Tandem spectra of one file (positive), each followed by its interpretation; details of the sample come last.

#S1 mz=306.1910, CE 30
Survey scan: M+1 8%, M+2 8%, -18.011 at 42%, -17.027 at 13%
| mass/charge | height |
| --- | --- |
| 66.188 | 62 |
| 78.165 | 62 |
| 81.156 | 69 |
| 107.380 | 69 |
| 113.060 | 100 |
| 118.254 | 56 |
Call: Ion formula probably C14H28NO6+. A better scan would help confirm this. Some main peaks are unassigned, so the spectrum may be mixed. Elutes at 325 s.

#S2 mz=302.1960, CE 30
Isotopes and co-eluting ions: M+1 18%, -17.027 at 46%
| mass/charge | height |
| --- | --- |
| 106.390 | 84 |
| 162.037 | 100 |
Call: Ion formula probably C15H28NO5+. A better scan would help confirm this. Some main peaks are unassigned, so the spectrum may be mixed. Elutes at 325 s.

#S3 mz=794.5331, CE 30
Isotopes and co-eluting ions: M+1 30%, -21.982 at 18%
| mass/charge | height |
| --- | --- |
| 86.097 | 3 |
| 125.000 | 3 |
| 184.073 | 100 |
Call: Likely the lipid PC 36:6;O (C44H76NO9P, [M+H]+). (p = 0.87). Elutes at 325 s.
Peak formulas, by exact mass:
184.073 C5H15NO4P+

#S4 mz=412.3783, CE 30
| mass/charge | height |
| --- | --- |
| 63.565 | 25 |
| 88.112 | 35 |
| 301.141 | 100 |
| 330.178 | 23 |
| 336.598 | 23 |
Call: Ion formula probably C25H50NO3+. A better scan would help confirm this. Some main peaks are unassigned, so the spectrum may be mixed. The spectrum may be mixed. Elutes at 325 s.

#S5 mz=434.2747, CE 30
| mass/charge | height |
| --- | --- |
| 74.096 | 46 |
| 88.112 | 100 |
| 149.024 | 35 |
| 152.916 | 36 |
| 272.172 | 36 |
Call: Ion formula probably C21H40NO8+. A better scan would help confirm this. (p = 0.83) The spectrum may be mixed. Elutes at 326 s.
Peak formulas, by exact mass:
74.096 C4H12N+
88.112 C5H14N+

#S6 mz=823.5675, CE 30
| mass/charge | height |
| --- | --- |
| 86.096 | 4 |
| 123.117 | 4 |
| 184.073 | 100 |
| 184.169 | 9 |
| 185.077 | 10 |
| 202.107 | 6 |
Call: Likely the lipid PC 38:6;O (C46H80NO9P, [M+H]+). The selected precursor is its M+1 isotope peak. (p = 0.83) The spectrum may be mixed. Elutes at 326 s.

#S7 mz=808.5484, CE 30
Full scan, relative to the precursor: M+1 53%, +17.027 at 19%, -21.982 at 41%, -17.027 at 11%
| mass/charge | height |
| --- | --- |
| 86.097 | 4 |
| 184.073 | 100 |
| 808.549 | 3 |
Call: Ion formula probably C45H79NO9P+. Elutes at 326 s.
Peak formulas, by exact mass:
184.073 C5H15NO4P+
808.549 C45H79NO9P+ (precursor)

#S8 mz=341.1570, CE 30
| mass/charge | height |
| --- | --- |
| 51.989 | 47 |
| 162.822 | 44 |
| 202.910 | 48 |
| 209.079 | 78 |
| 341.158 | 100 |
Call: Ion formula probably C15H26NaO7+. Another ion of the same compound would help confirm this. The spectrum may be mixed. Elutes at 326 s.

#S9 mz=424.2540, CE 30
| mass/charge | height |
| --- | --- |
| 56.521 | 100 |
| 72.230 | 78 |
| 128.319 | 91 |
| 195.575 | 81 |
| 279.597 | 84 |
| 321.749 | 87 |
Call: Ion formula probably C19H38NO9+. Another ion of the same compound would help confirm this. Some main peaks are unassigned, so the spectrum may be mixed. The spectrum may be mixed. Elutes at 326 s.

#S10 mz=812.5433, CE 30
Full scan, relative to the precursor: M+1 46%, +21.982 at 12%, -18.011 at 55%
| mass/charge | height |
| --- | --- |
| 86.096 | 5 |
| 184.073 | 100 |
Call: Ion formula probably C44H79NO10P+. (p = 0.70). Elutes at 327 s.
Peak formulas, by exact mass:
86.096 C5H12N+
184.073 C5H15NO4P+

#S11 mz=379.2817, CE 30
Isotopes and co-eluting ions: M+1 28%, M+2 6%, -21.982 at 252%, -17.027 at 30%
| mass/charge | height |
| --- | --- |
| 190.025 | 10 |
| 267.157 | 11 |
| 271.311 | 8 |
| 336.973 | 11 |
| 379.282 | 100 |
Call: The ion is C21H40NaO4+. Another ion of the same compound would help confirm this. Elutes at 327 s.

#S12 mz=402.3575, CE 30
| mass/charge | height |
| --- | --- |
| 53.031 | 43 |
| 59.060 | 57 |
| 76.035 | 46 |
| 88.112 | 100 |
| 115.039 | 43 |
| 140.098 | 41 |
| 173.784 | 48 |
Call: Ion formula probably C23H48NO4+. Some main peaks are unassigned, so the spectrum may be mixed. The spectrum may be mixed. Elutes at 327 s.

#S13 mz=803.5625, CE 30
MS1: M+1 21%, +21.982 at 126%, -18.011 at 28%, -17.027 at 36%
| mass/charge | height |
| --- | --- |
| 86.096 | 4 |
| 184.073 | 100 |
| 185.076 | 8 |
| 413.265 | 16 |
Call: Ion formula probably C43H81NO10P+. Elutes at 327 s.

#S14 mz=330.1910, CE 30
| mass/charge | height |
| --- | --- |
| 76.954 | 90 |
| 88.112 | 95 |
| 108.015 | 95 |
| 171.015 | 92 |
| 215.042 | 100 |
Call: Ion formula probably C16H28NO6+. A better scan would help confirm this. The spectrum may be mixed. Elutes at 327 s.

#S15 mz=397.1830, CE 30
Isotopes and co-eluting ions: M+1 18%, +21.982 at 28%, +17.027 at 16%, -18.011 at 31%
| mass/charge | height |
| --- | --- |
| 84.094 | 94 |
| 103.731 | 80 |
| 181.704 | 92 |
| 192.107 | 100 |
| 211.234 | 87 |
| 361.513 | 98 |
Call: The ion is C18H30NaO8+. A better scan would help confirm this. Some main peaks are unassigned, so the spectrum may be mixed. Elutes at 327 s.

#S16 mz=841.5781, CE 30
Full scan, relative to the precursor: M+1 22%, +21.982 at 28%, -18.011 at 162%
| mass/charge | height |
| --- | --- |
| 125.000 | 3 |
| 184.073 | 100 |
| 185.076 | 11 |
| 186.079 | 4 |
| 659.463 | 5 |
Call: Ion formula probably C46H83NO10P+. The selected precursor is its M+1 isotope peak. (p = 0.79). Elutes at 327 s.

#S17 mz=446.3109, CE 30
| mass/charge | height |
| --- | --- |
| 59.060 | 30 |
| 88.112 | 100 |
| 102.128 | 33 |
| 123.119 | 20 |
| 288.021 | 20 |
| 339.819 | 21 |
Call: By mass alone: 102.128 C6H16N+, 88.112 C5H14N+, 59.060 C2H7N2+. No confident formula. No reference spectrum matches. The spectrum may be mixed. Elutes at 327 s.

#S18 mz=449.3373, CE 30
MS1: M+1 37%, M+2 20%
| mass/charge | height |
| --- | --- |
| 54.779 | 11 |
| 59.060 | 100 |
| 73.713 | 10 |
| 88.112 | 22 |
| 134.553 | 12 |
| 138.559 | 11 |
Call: Ion formula probably C26H45N2O4+. A better scan would help confirm this. (p = 0.86). Elutes at 328 s.
Peak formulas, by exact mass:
59.060 C2H7N2+
88.112 C5H14N+

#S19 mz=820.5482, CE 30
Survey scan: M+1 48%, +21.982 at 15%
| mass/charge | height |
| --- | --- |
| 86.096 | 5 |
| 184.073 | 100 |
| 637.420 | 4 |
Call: Likely the lipid PC 38:7;O (C46H78NO9P, [M+H]+). (p = 0.89). Elutes at 328 s.
Peak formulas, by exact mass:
86.096 C5H12N+
184.073 C5H15NO4P+
637.420 C36H62O7P+

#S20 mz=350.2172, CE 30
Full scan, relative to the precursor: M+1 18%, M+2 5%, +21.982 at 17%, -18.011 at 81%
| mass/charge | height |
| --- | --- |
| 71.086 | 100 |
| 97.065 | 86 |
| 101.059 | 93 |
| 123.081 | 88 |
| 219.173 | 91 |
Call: Ion formula probably C16H32NO7+. Another ion of the same compound would help confirm this. (p = 0.83). Elutes at 328 s.
Peak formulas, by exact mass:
71.086 C5H11+
97.065 C6H9O+
101.059 C5H9O2+
219.173 C15H23O+

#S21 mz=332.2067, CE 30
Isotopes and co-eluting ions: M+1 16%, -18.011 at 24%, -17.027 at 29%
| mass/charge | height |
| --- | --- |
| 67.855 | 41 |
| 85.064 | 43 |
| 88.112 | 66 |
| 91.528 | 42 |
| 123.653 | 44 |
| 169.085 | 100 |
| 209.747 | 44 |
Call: Ion formula probably C16H30NO6+. (p = 0.85). Elutes at 328 s.
Peak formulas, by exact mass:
85.064 C5H9O+
88.112 C5H14N+
169.085 C9H13O3+

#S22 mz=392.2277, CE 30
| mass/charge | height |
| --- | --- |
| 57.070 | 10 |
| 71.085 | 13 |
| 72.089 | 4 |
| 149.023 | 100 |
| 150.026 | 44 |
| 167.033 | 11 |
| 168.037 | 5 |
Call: Ion formula probably C18H34NO8+. Another ion of the same compound would help confirm this. (p = 0.77) The spectrum may be mixed. Elutes at 328 s.
Peak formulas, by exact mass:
57.070 C4H9+
71.085 C5H11+
149.023 C8H5O3+
167.033 C8H7O4+

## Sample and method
Source: Caenorhabditis elegans
MS platform: Thermo Orbitrap ID-X Tribrid
Genotype: wild type
Time: day 1 adult
Method: positive mode lipidomics, C18
Material: whole worms (day 1 adults)
Medium: NGM plates with OP50, 51 mM NaCl
Sample metadata: sample source: C.Elegans tissue
Study: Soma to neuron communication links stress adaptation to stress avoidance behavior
